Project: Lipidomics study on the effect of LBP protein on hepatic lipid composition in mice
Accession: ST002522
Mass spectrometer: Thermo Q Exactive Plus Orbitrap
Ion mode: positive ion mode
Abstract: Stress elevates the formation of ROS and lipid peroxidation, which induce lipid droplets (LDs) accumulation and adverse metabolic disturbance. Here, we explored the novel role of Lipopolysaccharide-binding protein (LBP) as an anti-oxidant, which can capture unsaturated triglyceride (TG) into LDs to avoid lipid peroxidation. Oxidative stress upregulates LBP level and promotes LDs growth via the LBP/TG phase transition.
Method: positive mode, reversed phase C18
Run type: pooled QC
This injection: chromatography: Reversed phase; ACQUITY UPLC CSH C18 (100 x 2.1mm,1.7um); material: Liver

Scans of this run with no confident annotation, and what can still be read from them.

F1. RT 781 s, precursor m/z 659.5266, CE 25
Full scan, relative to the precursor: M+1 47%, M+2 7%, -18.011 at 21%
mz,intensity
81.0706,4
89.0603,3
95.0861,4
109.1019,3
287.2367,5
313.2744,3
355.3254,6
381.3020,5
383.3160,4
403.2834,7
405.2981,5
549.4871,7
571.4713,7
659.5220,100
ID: Low-mass fragments fit 95.0861 C7H11+, 89.0603 C4H9O2+, 81.0706 C6H9+. Often a marker: 89.0603 (polyethylene glycol unit); isomers are possible. Formula: undetermined. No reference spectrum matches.

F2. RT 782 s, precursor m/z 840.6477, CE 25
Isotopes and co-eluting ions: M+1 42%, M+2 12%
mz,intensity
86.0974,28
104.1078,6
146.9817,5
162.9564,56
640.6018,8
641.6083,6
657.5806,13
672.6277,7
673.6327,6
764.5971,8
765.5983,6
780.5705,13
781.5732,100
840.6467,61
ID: Low-mass fragments fit 104.1078 C5H14NO+, 86.0974 C5H12N+. Formula: undetermined. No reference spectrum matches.

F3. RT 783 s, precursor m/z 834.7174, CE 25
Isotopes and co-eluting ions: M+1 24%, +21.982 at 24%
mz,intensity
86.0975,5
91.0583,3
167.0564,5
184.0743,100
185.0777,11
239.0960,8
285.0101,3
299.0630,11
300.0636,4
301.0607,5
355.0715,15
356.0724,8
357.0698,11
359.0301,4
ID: Likely siloxane background ion. A better scan would help confirm this.

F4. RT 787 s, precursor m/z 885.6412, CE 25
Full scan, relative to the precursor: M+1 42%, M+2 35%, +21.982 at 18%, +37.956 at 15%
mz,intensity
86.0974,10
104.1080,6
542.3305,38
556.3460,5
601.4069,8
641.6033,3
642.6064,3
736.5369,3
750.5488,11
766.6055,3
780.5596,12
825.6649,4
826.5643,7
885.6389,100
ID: Low-mass fragments fit 104.1080 C5H14NO+, 86.0974 C5H12N+. Often a marker: 104.1080 (choline), 86.0974 (leucine or isoleucine immonium); isomers are possible. Formula: undetermined. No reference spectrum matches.

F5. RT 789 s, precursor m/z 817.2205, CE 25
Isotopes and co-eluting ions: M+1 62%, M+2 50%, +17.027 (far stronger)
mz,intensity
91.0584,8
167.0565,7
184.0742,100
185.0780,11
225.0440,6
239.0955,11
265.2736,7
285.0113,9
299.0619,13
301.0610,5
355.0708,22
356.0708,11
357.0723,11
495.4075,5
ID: Likely siloxane background ion. A better scan would help confirm this.

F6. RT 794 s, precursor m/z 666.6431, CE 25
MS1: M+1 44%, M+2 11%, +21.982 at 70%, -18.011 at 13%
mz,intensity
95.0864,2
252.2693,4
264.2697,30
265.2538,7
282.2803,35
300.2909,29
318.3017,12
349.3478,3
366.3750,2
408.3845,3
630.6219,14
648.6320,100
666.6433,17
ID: Fragment formulas: 648.6320 C42H82NO3+, 264.2697 C18H34N+. A weak lead: Cer 42:1;O3, C42H83NO4, [M+H]+.

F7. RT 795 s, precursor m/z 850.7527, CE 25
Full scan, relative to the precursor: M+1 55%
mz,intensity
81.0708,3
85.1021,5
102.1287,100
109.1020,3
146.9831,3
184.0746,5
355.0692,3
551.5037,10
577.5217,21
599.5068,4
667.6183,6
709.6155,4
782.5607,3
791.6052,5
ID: Low-mass fragments fit 102.1287 C6H16N+, 85.1021 C6H13+. Formula: undetermined. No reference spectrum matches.

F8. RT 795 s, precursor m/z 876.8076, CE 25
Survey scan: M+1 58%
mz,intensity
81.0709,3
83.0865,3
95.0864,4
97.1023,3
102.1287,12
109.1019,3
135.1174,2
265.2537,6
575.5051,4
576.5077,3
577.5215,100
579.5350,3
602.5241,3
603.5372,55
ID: Ion formula C55H106NO6+; adduct and structure open.
